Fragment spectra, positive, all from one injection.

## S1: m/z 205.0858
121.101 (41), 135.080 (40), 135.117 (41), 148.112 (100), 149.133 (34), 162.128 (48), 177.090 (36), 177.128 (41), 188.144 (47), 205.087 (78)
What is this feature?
Tentative composition C12H13O3+. This scan alone may not settle the call. Retention 46.1 min.

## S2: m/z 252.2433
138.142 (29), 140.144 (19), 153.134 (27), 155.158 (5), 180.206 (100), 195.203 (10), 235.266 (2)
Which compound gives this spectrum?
The ion is C15H30N3+. This scan alone may not settle the call. Much of the strong signal is not assigned to this ion. Retention 46.1 min.

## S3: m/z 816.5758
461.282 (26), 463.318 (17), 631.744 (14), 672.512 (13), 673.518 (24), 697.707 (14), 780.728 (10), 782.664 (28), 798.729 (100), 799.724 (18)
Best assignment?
Tentative composition C44H83NO10P+. This scan alone may not settle the call. Much of the strong signal is not assigned to this ion. Retention 46.0 min.

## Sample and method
Organism or sample type: Homo sapiens
Mass spectrometer: LTQ Orbitrap Velos
Method: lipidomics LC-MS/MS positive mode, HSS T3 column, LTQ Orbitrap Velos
Time: 0 h
Treatment: mock infection
Material: primary human airway epithelial cells
Title: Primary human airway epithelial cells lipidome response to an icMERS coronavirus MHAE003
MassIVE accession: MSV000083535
